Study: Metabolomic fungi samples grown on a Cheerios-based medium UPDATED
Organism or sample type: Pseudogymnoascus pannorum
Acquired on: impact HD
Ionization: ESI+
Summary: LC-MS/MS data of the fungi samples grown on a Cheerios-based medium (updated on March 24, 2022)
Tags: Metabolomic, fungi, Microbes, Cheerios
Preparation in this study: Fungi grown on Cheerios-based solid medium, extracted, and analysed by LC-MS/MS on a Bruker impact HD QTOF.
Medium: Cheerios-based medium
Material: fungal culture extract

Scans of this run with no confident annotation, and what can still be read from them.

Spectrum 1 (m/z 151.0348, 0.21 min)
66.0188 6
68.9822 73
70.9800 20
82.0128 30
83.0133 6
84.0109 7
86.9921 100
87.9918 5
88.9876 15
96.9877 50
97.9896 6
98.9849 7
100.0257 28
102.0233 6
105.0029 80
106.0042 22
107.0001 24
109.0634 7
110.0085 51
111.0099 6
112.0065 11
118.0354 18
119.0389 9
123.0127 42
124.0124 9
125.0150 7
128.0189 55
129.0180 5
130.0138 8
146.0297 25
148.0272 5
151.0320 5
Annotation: Likely magnesium adduct ion: MgC5H7N2O2+.

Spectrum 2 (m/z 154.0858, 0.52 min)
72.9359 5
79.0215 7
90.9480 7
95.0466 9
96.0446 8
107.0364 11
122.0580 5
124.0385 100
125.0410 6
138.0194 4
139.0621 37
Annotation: Formula candidates: C8H12NO2+, score 0.73. The first would be C8H11NO2 as [M+H]+. Under C8H12NO2+: main product ions: 124.0385 C6H6NO2+, 96.0446 C5H6NO+. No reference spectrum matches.

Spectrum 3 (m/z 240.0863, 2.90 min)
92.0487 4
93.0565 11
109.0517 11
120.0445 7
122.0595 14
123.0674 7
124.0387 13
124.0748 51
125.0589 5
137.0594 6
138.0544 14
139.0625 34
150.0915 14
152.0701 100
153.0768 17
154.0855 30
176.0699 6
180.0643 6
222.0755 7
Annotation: Likely 3-(2,4-dimethoxyanilino)-3-oxopropanoic acid, COc1ccc(NC(=O)CC(=O)O)c(OC)c1 (C11H13NO5, [M+H]+). Class: Benzene and substituted derivatives.
Annotated peaks: 222.0755 = C11H12NO4+ loss of H2O; 180.0643 = C9H10NO3+ loss of C2H4O2; 176.0699 = C10H10NO2+ loss of CH2O2 + H2O; 154.0855 = C8H12NO2+ loss of C3H2O3; 152.0701 = C8H10NO2+ loss of C3H4O3; 150.0915 = C9H12NO+ loss of C2H2O4; 139.0625 = C7H9NO2+•; 138.0544 = C7H8NO2+ loss of C4H6O3; 137.0594 = C8H9O2+ loss of C3H5NO3; 125.0589 = C7H9O2+ loss of C4H5NO3; 124.0748 = C7H10NO+ loss of C4H4O4; 124.0387 = C6H6NO2+ loss of C5H8O3; 122.0595 = C7H8NO+ loss of C4H6O4; 120.0445 = C7H6NO+ loss of C4H8O4; 109.0517 = C6H7NO+•; 93.0565 = C6H7N+•; 92.0487 = C6H6N+ loss of C5H8O5
Ranked candidates for C11H13NO5 [M+H]+: 3-(2,4-dimethoxyanilino)-3-oxopropanoic acid, COc1ccc(NC(=O)CC(=O)O)c(OC)c1: 0.74; not listed: 0.26

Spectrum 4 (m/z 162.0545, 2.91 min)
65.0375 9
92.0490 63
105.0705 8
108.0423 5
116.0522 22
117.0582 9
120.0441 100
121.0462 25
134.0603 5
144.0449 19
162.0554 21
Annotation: C9H8NO2+; most likely C9H7NO2 as [M+H]+. No structure assigned. Class: Quinolines and derivatives. A better scan would help confirm this.
Annotated peaks: 162.0554 = precursor; 134.0603 = C8H8NO+ loss of CO; 120.0441 = C7H6NO+ loss of C2H2O; 92.0490 = C6H6N+ loss of C3H2O2; 65.0375 = C5H5+ loss of C4H3NO2

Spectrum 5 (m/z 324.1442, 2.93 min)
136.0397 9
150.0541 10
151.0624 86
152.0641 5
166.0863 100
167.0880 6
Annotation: Ion formula probably C16H22NO6+. This ion alone may not settle the call.
Annotated peaks: 166.0863 = C9H12NO2+ loss of C7H10O4; 151.0624 = C8H9NO2+•; 150.0541 = C8H8NO2+ loss of C8H14O4; 136.0397 = C7H6NO2+ loss of C9H16O4

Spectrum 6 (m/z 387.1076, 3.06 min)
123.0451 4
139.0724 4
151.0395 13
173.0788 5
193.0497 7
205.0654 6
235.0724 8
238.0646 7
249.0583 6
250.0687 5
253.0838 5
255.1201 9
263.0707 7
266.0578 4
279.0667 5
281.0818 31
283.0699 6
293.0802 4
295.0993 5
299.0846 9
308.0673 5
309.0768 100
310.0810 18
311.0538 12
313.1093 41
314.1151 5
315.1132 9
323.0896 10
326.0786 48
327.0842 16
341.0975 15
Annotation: The ion is C20H19O8+. A better scan would help confirm this.

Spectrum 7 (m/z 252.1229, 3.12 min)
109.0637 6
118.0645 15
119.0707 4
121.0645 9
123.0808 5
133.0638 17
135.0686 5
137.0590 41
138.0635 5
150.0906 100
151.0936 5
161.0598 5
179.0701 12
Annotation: Likely 3-(4-methoxyphenyl)-2-(propanoylamino)propanoic acid, CCC(=O)NC(Cc1ccc(OC)cc1)C(=O)O (C13H17NO4, [M+H]+). Class: Carboxylic acids and derivatives.
Annotated peaks: 179.0701 = C10H11O3+ loss of C3H7NO; 161.0598 = C10H9O2+ loss of C3H9NO2; 150.0906 = C9H12NO+ loss of C4H6O3; 137.0590 = C8H9O2+ loss of C5H9NO2; 133.0638 = C9H9O+ loss of C4H9NO3; 121.0645 = C8H9O+ methoxybenzyl; 118.0645 = C8H8N+ loss of C5H10O4; 109.0637 = C7H9O+ loss of C6H9NO3
Ranked candidates for C13H17NO4 [M+H]+: 3-(4-methoxyphenyl)-2-(propanoylamino)propanoic acid, CCC(=O)NC(Cc1ccc(OC)cc1)C(=O)O: 0.71; not listed: 0.29

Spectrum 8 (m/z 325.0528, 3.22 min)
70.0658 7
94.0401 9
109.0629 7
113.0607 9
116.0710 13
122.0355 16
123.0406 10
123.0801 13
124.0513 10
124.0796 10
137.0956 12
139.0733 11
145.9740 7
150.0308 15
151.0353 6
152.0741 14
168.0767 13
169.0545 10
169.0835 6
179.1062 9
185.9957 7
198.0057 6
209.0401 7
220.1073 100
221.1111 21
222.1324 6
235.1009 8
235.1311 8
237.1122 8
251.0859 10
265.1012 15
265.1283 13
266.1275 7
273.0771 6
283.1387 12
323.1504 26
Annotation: Low-mass fragments fit 116.0710 C5H10NO2+. Formula: undetermined. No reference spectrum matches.

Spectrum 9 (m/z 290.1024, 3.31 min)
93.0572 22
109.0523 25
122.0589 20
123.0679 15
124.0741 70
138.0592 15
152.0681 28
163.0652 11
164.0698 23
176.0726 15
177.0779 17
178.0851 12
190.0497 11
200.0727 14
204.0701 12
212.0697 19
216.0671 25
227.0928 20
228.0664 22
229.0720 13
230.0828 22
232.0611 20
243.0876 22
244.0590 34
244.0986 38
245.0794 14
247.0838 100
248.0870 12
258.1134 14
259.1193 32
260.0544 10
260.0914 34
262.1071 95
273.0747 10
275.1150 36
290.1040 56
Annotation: Neutral losses: CO to 262.1071, CH2O to 260.0914, CH3NO to 245.0794, C2H6O to 244.0590. Formula: undetermined. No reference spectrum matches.

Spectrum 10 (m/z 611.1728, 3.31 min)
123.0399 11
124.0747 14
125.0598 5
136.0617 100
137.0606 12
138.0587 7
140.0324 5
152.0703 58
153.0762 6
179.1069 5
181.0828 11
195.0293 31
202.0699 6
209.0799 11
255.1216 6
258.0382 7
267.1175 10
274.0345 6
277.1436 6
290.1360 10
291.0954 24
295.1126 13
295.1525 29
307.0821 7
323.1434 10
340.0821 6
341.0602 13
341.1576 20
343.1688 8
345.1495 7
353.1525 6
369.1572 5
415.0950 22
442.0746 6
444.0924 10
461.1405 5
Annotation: Low-mass fragments fit 152.0703 C8H10NO2+, 125.0598 C7H9O2+. Formula: undetermined. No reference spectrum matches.

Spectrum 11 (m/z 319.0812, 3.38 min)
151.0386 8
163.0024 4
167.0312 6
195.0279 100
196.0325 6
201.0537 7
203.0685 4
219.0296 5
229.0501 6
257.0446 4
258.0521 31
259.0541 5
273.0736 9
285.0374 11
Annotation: C16H15O7+; most likely C16H14O7 as [M+H]+. No structure assigned.
Annotated peaks: 285.0374 = C15H9O6+ loss of CH6O; 273.0736 = C15H13O5+ loss of CH2O2; 258.0521 = C14H10O5+•; 257.0446 = C14H9O5+ loss of C2H6O2; 203.0685 = C12H11O3+ loss of C4H4O4; 201.0537 = C12H9O3+ loss of C4H6O4; 195.0279 = C9H7O5+ loss of C7H8O2; 151.0386 = C8H7O3+ loss of C8H8O4
Ranked candidates for C16H14O7 [M+H]+: Demethylsulochrin, COc1cc(O)cc(C(=O)O)c1C(=O)c1c(O)cc(C)cc1O: 0.13; COC(=O)c1cc(O)cc(O)c1C(=O)c1c(O)cc(C)cc1O: 0.12; SEK-4b, Cc1cc(O)cc2c1C(=O)CC(O)(Cc1cc(O)cc(=O)o1)O2: 0.04; not listed: 0.71

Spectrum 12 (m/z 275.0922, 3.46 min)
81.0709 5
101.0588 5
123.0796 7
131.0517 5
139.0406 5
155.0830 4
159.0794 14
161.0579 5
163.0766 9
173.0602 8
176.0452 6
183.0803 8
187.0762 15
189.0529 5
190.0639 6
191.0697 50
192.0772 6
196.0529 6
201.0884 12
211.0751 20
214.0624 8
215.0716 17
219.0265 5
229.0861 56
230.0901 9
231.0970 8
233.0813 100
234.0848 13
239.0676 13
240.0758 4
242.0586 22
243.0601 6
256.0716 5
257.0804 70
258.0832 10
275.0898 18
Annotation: Neutral losses: H2O to 257.0804, C2H2O to 233.0813, CH2O2 to 229.0861, CH2O2 + H2O to 211.0751. Formula: undetermined. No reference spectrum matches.

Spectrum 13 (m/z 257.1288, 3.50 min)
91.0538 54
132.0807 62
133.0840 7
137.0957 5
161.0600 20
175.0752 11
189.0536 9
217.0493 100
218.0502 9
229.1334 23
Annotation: Ion formula probably C15H17N2O2+. Class: Carboxylic acids and derivatives.
Annotated peaks: 229.1334 = C14H17N2O+ loss of CO; 175.0752 = C11H11O2+ loss of C4H6N2; 161.0600 = C10H9O2+ loss of C5H8N2; 137.0957 = C9H13O+ loss of C6H4N2O; 132.0807 = C9H10N+ loss of C6H7NO2; 91.0538 = C7H7+ loss of C8H10N2O2

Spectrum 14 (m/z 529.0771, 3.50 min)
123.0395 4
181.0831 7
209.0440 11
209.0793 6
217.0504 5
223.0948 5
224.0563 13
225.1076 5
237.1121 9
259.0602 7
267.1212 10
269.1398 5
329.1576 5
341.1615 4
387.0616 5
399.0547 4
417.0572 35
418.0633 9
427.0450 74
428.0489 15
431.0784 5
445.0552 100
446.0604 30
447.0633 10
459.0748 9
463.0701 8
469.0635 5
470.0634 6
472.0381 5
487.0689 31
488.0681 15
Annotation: Formula candidates: C24H16F3N4O5S+, score 0.12. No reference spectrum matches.

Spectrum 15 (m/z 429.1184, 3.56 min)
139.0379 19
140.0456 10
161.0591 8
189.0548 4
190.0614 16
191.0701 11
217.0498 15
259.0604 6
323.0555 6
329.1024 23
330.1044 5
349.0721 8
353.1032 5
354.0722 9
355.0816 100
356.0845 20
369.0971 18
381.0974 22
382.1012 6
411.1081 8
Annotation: Ion formula probably C22H21O9+.
Annotated peaks: 381.0974 = C21H17O7+ loss of CH4O2; 369.0971 = C20H17O7+ loss of C2H4O2; 355.0816 = C19H15O7+ loss of C3H6O2; 329.1024 = C18H17O6+ loss of C4H4O3; 323.0555 = C18H11O6+ loss of C4H10O3; 259.0604 = C14H11O5+ loss of C8H10O4; 217.0498 = C12H9O4+; 191.0701 = C11H11O3+; 190.0614 = C11H10O3+•; 189.0548 = C11H9O3+; 161.0591 = C10H9O2+; 139.0379 = C7H7O3+
